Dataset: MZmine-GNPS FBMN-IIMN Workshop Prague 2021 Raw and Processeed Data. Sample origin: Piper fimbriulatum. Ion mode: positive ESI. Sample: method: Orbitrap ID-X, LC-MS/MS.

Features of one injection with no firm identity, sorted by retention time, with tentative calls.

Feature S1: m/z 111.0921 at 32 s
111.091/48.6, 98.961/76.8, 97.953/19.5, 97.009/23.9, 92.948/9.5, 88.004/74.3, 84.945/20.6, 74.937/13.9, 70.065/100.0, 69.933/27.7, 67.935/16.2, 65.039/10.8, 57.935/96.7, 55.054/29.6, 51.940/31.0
Tentative composition C6H11N2+. This scan alone may not settle the call. Some main peaks are unassigned, so the spectrum may be mixed.

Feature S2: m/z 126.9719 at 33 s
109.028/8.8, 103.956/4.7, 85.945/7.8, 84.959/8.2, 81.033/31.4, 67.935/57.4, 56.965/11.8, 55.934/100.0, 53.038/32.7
Probably not a sample metabolite as such: iron adduct ion, FeC3H5NO+. Estimated probability 0.97.

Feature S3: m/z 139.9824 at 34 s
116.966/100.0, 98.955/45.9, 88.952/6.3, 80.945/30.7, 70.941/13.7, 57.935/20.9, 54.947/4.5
Reads as inorganic or metal-containing ion. Estimated probability 0.80.

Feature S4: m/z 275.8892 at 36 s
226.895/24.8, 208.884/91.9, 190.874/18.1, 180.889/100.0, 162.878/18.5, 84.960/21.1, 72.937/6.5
Reads as inorganic or metal-containing ion. Estimated probability 0.80.

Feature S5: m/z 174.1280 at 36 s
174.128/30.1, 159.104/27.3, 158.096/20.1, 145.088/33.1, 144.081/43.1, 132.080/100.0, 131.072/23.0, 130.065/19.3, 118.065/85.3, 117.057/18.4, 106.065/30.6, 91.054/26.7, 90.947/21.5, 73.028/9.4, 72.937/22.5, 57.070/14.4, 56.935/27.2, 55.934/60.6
Likely formula C12H15N ([M+H]+, ion C12H16N+). Estimated probability 0.80.
Possible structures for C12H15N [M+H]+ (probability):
2,2,4-Trimethyl-1,2-dihydroquinoline, CC1=CC(C)(C)Nc2ccccc21 (46%)
2,2,3-trimethyl-1H-quinoline, CC1=Cc2ccccc2NC1(C)C (6%)
not listed (48%)
Fragment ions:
57.070 C4H9+
91.054 C7H7+ loss of C5H9N
106.065 C7H8N+ loss of C5H8
117.057 C8H7N+•
118.065 C8H8N+ loss of C4H8
130.065 C9H8N+ loss of C3H8
131.072 C9H9N+•
132.080 C9H10N+ loss of C3H6
144.081 C10H10N+ loss of C2H6
145.088 C10H11N+•
158.096 C11H12N+ loss of CH4
159.104 C11H13N+•
174.128 precursor

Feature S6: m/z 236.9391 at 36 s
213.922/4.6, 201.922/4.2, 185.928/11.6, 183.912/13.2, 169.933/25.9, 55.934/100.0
Reads as inorganic or metal-containing ion. Estimated probability 0.80.

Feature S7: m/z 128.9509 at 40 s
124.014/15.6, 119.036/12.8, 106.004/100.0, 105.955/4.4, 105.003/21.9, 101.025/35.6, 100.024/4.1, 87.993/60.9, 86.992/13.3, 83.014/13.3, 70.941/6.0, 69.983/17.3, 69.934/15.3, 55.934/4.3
Reads as inorganic or metal-containing ion. This scan alone may not settle the call. Estimated probability 0.78.

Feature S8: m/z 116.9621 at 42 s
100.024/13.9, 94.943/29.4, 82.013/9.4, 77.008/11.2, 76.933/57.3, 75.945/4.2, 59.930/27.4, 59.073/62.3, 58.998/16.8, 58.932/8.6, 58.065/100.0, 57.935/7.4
Reads as inorganic or metal-containing ion. Estimated probability 0.80.

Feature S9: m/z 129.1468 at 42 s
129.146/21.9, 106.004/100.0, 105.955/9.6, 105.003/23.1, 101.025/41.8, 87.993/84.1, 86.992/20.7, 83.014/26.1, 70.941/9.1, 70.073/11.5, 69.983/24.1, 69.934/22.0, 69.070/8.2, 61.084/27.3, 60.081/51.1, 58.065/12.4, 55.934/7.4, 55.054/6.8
Ion formula C8H18N+; adduct and structure open. What was isolated is the M+1 isotope of that ion.

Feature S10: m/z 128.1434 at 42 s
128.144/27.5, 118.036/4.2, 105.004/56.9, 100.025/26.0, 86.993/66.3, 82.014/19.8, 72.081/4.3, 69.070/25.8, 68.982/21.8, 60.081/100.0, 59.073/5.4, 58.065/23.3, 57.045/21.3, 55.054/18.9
[M]+ of C8H18N; best candidate, uncertain: trimethyl(pent-4-enyl)azanium, C=CCCC[N+](C)(C)C. Some main peaks are unassigned, so the spectrum may be mixed.

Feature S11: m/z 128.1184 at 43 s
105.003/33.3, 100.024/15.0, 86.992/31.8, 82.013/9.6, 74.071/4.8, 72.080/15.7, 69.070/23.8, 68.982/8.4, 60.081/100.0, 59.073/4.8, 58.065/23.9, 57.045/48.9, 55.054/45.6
Likely formula C6H13N3 ([M+H]+, ion C6H14N3+). Class: Organonitrogen compounds. Estimated probability 0.89.
Possible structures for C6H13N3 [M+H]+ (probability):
1-but-3-enyl-2-methylguanidine, C=CCCNC(N)=NC (34%)
not listed (66%)
Fragment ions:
55.054 C4H7+ loss of C2H7N3
57.045 C2H5N2+ loss of C4H9N
58.065 C3H8N+ loss of C3H6N2
60.081 C3H10N+ loss of C3H4N2
69.070 C5H9+ loss of CH5N3
72.080 C4H10N+ loss of C2H4N2

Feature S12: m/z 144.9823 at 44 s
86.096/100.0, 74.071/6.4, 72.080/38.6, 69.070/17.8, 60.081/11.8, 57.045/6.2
No formula scored well. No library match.

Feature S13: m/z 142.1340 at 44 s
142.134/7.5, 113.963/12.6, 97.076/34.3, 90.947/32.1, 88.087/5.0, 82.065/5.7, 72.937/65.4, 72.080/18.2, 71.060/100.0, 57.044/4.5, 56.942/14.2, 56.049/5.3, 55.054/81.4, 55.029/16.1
Likely formula C7H15N3 ([M+H]+, ion C7H16N3+). Estimated probability 0.84.
Possible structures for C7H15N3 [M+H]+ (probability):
N,N-dimethyl-4,5,6,7-tetrahydro-1H-1,3-diazepin-2-amine, CN(C)C1=NCCCCN1 (18%)
not listed (82%)
Fragment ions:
55.029 C2H3N2+ loss of C5H13N
55.054 C4H7+ loss of C3H9N3
56.049 C3H6N+ loss of C4H10N2
57.044 C2H5N2+ loss of C5H11N
71.060 C3H7N2+ loss of C4H9N
72.080 C4H10N+ loss of C3H6N2
82.065 C5H8N+ loss of C2H8N2
88.087 C3H10N3+ loss of C4H6
97.076 C5H9N2+ loss of C2H7N
142.134 precursor

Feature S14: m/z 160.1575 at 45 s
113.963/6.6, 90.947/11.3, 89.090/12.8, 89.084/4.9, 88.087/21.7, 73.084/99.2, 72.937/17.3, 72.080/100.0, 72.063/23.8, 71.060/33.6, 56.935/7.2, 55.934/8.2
No formula scored well. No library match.

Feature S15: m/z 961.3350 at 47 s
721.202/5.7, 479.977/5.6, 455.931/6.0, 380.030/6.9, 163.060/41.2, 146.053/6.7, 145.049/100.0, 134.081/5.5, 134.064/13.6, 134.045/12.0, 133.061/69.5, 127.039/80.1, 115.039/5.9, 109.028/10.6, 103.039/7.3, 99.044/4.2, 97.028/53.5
Small ions: 163.060 C6H11O5+, 145.049 C6H9O4+, 134.081 C5H12NO3+, 127.039 C6H7O3+, 115.039 C5H7O3+, 109.028 C6H5O2+, 103.039 C4H7O3+, 97.028 C5H5O2+. No formula scored well. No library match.

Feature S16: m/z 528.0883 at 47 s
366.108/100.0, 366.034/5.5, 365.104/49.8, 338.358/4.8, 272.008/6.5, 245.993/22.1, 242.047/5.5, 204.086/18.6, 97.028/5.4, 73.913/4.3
Small ions: 97.028 C5H5O2+. Formula candidates: C19H24NNaO13P+ 0.41. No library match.

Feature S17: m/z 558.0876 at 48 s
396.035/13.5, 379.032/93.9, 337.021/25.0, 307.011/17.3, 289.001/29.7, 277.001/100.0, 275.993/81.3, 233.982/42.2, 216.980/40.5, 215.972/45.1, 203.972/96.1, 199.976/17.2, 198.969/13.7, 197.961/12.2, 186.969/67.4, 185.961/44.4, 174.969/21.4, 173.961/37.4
Reads as inorganic or metal-containing ion. This scan alone may not settle the call. Estimated probability 0.75.

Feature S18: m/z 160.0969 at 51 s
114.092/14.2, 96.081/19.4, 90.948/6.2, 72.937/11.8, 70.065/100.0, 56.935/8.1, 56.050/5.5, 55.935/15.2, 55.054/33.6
Likely formula C7H13NO3 ([M+H]+, ion C7H14NO3+). Estimated probability 0.74.
Fragment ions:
55.054 C4H7+
56.050 C3H6N+
70.065 C4H8N+ loss of C3H6O3
96.081 C6H10N+ loss of CH2O2 + H2O
114.092 C6H12NO+ loss of CH2O2

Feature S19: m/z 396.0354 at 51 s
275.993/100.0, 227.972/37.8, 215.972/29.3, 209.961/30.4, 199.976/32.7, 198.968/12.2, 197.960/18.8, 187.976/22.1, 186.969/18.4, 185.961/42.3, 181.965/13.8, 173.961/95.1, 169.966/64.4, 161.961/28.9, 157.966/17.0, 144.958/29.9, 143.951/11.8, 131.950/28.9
Reads as inorganic or metal-containing ion. Estimated probability 0.80.

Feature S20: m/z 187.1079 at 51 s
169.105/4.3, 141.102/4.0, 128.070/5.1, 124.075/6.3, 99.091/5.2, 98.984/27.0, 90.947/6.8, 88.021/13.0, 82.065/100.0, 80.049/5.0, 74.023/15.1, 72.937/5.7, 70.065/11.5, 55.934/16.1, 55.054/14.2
Likely formula C8H14N2O3 ([M+H]+, ion C8H15N2O3+). Class: Carboxylic acids and derivatives. Estimated probability 0.85.
Fragment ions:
55.054 C4H7+
70.065 C4H8N+
74.023 C2H4NO2+
80.049 C5H6N+
82.065 C5H8N+
99.091 C5H11N2+ loss of C3H4O3
124.075 C7H10NO+ loss of CH5NO2
128.070 C6H10NO2+ loss of C2H5NO
141.102 C7H13N2O+ loss of CH2O2

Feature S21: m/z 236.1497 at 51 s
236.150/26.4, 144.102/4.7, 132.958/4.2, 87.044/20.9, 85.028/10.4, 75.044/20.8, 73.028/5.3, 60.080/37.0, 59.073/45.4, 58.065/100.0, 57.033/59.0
[M+H]+ of C10H21NO5, probably C[N+](C)(C)C(CCOCC(O)CO)C(=O)[O-]. Class: Carboxylic acids and derivatives. Estimated probability 0.75.
Possible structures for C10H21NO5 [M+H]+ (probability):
C[N+](C)(C)C(CCOCC(O)CO)C(=O)[O-] (75%)
not listed (25%)
Fragment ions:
57.033 C3H5O+
58.065 C3H8N+
60.080 C3H10N+ protonated trimethylamine
73.028 C3H5O2+
75.044 C3H7O2+
85.028 C4H5O2+
87.044 C4H7O2+
144.102 C7H14NO2+ loss of C3H8O3
236.150 precursor

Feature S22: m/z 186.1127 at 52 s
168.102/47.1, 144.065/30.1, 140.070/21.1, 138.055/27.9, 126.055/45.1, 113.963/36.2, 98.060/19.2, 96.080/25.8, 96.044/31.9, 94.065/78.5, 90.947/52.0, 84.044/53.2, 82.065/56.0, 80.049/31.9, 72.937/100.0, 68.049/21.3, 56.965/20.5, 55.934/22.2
Ion formula C9H16NO3+; adduct and structure open. Estimated probability 1.00.
Fragment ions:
68.049 C4H6N+
80.049 C5H6N+
82.065 C5H8N+
84.044 C4H6NO+
94.065 C6H8N+ loss of C3H8O3
96.044 C5H6NO+ loss of C4H10O2
96.080 C6H10N+ loss of C3H6O3
98.060 C5H8NO+ loss of C4H8O2
126.055 C6H8NO2+ loss of C3H8O
138.055 C7H8NO2+ loss of C2H8O
140.070 C7H10NO2+ loss of C2H6O
144.065 C6H10NO3+ loss of C3H6
168.102 C9H14NO2+ loss of H2O

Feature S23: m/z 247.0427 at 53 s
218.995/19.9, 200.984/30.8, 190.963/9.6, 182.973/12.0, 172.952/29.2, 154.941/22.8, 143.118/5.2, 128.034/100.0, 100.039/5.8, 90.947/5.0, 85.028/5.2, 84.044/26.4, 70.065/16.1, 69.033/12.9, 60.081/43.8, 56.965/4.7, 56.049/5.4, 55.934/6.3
Small ions: 128.034 C5H6NO3+, 100.039 C4H6NO2+, 85.028 C4H5O2+, 84.044 C4H6NO+, 69.033 C4H5O+, 56.049 C3H6N+. No formula scored well. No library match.

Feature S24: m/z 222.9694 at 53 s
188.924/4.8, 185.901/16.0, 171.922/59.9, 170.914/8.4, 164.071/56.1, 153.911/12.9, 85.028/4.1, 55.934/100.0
Reads as inorganic or metal-containing ion. Estimated probability 0.80.

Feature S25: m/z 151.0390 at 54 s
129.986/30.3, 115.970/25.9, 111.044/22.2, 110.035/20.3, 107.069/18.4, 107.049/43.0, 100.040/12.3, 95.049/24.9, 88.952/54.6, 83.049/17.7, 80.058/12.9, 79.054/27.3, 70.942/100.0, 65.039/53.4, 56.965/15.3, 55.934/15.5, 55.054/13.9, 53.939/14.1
Ion formula C8H7O3+; adduct and structure open. Some main peaks are unassigned, so the spectrum may be mixed.
